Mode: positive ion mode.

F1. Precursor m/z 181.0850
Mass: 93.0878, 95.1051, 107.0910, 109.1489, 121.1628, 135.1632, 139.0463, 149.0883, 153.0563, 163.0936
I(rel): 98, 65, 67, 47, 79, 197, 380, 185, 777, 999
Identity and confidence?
Tentative composition C10H13O3+. This scan alone may not settle the call. Much of the strong signal is not assigned to this ion. Eluted at 675 s.

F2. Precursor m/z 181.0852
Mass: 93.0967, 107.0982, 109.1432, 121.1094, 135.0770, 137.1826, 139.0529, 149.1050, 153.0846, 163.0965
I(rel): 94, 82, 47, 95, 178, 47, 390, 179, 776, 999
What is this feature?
Tentative composition C10H13O3+. This scan alone may not settle the call. Much of the strong signal is not assigned to this ion. Eluted at 681 s.

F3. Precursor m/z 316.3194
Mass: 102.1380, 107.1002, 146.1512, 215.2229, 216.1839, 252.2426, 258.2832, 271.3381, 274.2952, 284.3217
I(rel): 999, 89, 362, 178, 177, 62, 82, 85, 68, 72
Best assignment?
Tentative composition C19H42NO2+. This scan alone may not settle the call. Much of the strong signal is not assigned to this ion. Eluted at 676 s.

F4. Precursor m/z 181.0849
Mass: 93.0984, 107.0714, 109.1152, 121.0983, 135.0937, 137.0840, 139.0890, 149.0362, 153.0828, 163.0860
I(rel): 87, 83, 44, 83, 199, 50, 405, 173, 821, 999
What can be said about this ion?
Tentative composition C10H13O3+. This scan alone may not settle the call. Much of the strong signal is not assigned to this ion. Eluted at 676 s.

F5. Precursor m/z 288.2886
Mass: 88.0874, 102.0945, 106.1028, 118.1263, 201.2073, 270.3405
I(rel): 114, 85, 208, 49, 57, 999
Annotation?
Tentative composition C17H38NO2+. This scan alone may not settle the call. Much of the strong signal is not assigned to this ion. Eluted at 680 s.

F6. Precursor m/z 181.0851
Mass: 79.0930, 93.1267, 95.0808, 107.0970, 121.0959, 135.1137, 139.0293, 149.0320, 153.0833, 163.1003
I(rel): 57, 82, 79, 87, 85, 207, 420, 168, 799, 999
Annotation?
Tentative composition C10H13O3+. This scan alone may not settle the call. Much of the strong signal is not assigned to this ion. Eluted at 679 s.

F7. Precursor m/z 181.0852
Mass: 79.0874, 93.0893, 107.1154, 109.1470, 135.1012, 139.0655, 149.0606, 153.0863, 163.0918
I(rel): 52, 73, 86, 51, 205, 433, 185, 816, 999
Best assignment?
Tentative composition C10H13O3+. This scan alone may not settle the call. Much of the strong signal is not assigned to this ion. Eluted at 680 s.

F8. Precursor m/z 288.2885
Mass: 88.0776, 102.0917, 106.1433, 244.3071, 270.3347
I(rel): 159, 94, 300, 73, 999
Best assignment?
Tentative composition C17H38NO2+. This scan alone may not settle the call. Much of the strong signal is not assigned to this ion. Eluted at 677 s.

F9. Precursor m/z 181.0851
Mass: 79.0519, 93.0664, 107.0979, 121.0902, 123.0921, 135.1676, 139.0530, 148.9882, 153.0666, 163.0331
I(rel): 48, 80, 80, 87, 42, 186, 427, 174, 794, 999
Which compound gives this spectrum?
Tentative composition C10H13O3+. This scan alone may not settle the call. Much of the strong signal is not assigned to this ion. Eluted at 677 s.

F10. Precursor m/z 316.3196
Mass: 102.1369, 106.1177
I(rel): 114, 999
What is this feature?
Tentative composition C19H42NO2+. This scan alone may not settle the call. Much of the strong signal is not assigned to this ion. Eluted at 677 s.

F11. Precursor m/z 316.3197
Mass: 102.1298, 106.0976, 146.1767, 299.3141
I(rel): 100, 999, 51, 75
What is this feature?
Tentative composition C19H42NO2+. This scan alone may not settle the call. Much of the strong signal is not assigned to this ion. Eluted at 679 s.

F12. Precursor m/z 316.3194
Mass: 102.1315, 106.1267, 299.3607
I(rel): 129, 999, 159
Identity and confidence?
Tentative composition C19H42NO2+. This scan alone may not settle the call. Much of the strong signal is not assigned to this ion. Eluted at 675 s.

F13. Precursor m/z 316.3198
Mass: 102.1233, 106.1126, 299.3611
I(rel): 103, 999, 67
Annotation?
Tentative composition C19H42NO2+. This scan alone may not settle the call. Much of the strong signal is not assigned to this ion. Eluted at 678 s.

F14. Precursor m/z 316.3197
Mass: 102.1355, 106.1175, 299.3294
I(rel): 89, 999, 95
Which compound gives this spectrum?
Tentative composition C19H42NO2+. This scan alone may not settle the call. Much of the strong signal is not assigned to this ion. Eluted at 679 s.

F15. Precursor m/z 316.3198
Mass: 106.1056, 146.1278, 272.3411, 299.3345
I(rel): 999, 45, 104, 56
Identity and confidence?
Tentative composition C19H42NO2+. This scan alone may not settle the call. Much of the strong signal is not assigned to this ion. Eluted at 680 s.

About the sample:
Organism or sample type: Homo sapiens
Instrument: LTQ Orbitrap Velos (Thermo Scientific)
Run details: material: maternal plasma
Data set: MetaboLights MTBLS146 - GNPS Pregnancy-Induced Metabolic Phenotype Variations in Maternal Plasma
Tags: Homo sapiens
MassIVE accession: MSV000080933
